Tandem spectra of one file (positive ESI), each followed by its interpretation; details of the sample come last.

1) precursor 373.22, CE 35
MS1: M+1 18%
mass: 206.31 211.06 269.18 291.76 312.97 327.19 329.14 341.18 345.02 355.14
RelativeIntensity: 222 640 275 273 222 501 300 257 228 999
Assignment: Ion formula probably C19H33O7+. The call may need more than this one scan. Retention 2830 s.

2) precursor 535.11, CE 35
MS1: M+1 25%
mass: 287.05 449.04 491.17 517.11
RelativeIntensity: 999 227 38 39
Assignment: Ion formula probably C24H23O14+. This scan alone may not settle the call. Retention 2837 s.

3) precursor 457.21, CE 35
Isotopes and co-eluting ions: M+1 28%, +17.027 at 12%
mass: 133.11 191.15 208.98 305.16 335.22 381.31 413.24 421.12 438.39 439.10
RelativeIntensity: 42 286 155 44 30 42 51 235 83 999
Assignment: Ion formula probably C22H33O10+. The call may need more than this one scan. Retention 2940 s.

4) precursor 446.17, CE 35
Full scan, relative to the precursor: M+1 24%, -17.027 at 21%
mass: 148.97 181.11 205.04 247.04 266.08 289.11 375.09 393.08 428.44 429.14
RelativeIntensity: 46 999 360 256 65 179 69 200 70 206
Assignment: Ion formula C19H28NO11+; adduct and structure open. This scan alone may not settle the call. Retention 2982 s.

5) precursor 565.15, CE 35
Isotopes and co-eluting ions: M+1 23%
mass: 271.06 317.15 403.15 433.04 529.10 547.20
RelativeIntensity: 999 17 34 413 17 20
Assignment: Ion formula probably C26H29O14+. The call may need more than this one scan. Retention 3005 s.

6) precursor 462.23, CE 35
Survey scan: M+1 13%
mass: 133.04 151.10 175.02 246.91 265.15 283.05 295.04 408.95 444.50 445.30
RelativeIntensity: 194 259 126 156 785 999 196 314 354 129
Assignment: Ion formula probably C21H36NO10+. The call may need more than this one scan. Retention 3057 s.

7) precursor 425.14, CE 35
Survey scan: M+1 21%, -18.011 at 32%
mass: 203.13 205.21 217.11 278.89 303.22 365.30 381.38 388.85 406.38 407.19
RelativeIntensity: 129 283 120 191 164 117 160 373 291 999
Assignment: Ion formula probably C20H25O10+. The call may need more than this one scan. Retention 3101 s.

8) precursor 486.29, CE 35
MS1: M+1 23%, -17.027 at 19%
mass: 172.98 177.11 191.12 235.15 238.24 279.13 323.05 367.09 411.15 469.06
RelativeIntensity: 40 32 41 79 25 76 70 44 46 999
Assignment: Ion formula probably C21H44NO11+. The call may need more than this one scan. Retention 3112 s.

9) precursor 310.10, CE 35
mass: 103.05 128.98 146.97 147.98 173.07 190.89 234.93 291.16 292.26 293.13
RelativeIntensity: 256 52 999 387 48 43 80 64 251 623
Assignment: Ion formula C15H17O7+; adduct and structure open. What was isolated is the M+1 isotope of that ion. The spectrum may be mixed. Retention 3306 s.

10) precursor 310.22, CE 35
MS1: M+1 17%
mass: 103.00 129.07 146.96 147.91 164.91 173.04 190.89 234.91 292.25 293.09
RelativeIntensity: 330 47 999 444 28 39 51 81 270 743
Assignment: Ion formula probably C14H32NO6+. The call may need more than this one scan. Retention 3308 s.

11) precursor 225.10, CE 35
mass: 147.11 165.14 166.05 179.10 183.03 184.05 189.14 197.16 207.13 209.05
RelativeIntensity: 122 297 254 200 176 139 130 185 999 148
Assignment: Ion formula probably C9H13N4O3+. The call may need more than this one scan. The spectrum may be mixed. Retention 3317 s.

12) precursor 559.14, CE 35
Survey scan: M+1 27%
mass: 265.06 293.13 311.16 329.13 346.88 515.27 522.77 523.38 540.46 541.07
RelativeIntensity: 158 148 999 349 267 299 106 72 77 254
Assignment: Ion formula probably C25H28NaO13+. The call may need more than this one scan. Retention 3319 s.

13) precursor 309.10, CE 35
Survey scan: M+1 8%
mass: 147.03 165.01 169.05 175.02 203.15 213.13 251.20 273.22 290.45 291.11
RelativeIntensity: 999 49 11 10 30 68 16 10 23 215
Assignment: Ion formula probably C15H17O7+. The call may need more than this one scan. Retention 3450 s.

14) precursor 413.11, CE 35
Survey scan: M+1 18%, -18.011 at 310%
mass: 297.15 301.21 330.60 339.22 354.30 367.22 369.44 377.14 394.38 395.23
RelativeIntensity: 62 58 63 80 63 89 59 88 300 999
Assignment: Ion formula probably C18H21O11+. This ion alone may not settle the call. Retention 3472 s.

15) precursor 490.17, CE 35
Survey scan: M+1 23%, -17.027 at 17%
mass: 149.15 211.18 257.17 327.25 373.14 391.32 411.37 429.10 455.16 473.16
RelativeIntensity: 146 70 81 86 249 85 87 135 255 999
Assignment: Ion formula probably C24H28NO10+. The call may need more than this one scan. Retention 3502 s.

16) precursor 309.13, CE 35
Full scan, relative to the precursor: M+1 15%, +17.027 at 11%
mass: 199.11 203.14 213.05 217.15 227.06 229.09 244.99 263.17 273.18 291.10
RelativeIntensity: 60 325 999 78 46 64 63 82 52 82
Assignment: Ion formula probably C16H21O6+. The call may need more than this one scan. Retention 3593 s.

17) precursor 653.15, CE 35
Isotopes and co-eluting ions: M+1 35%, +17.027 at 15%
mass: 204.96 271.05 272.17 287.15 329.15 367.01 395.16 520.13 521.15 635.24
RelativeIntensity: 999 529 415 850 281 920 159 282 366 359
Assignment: Ion formula probably C29H31O17+. What was isolated is the M+2 isotope of that ion. Retention 3663 s.

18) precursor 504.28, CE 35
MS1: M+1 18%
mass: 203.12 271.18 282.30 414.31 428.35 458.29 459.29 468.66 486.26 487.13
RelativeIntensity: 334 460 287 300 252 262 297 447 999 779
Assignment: Ion formula probably C24H42NO10+. The call may need more than this one scan. Retention 3733 s.

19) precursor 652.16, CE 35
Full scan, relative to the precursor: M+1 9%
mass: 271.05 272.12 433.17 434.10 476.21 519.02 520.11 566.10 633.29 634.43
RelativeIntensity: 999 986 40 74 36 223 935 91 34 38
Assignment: Ion C29H31O17+, likely [M+H]+ of C29H30O17; structure open. What was isolated is the M+1 isotope of that ion. Retention 3780 s.

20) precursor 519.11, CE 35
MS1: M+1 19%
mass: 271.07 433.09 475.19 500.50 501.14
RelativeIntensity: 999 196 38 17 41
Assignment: Ion formula C24H23O13+; adduct and structure open. This scan alone may not settle the call. Retention 3832 s.

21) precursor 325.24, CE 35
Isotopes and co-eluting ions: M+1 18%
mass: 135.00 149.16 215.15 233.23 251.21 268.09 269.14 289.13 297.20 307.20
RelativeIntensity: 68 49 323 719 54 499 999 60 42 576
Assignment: Ion formula probably C19H33O4+. The call may need more than this one scan. Retention 3931 s.

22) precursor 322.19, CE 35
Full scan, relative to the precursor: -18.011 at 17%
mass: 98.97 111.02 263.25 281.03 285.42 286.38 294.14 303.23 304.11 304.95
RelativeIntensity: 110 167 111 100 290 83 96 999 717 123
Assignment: Ion formula probably C14H28NO7+. The call may need more than this one scan. Retention 3975 s.

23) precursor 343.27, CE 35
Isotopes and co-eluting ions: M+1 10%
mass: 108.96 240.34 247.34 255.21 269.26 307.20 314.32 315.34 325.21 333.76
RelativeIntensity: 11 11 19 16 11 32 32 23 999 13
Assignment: Ion formula probably C20H39O2S+. The call may need more than this one scan. Retention 4013 s.

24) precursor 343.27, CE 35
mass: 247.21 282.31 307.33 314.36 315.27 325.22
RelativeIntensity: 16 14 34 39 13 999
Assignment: Ion formula probably C20H39O2S+. The call may need more than this one scan. Retention 4068 s.

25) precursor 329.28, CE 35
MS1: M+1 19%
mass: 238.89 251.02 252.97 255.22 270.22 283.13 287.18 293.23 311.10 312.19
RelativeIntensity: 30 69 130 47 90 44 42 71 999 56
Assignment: Ion formula probably C18H37N2O3+. The call may need more than this one scan. Retention 4104 s.

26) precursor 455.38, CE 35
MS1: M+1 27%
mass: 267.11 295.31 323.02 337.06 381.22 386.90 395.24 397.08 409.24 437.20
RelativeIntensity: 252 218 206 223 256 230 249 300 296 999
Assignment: Ion formula probably C26H51N2O4+. This ion alone may not settle the call. Retention 4220 s.

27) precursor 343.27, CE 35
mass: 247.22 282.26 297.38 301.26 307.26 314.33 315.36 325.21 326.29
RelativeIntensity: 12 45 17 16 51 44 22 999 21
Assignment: Ion formula probably C20H39O2S+. The call may need more than this one scan. Retention 4231 s.

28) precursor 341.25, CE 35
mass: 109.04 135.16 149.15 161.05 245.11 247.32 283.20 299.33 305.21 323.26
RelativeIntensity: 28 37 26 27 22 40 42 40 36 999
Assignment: Ion formula probably C20H37O2S+. This scan alone may not settle the call. Retention 4246 s.

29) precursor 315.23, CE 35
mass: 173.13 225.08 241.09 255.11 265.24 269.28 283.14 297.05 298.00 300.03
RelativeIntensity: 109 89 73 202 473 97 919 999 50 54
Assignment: Ion formula C21H31O2+; adduct and structure open. This scan alone may not settle the call. Retention 4271 s.

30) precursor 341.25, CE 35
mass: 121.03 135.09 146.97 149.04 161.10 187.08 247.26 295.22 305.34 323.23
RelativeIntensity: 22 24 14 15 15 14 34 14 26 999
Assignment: Ion formula probably C23H33O2+. The call may need more than this one scan. The spectrum may be mixed. Retention 4333 s.

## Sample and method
Listed for the study as a whole: Petroselinum crispum, blank sample
Instrument: LTQ-FT (Thermo Fisher Scientific)
Sample metadata: cultivar: Paramount; organism: Petroselinum crispum; treatment: greenhouse grown, 15N labeled; tissue: shoot
Title: LC-MS analysis of parsley
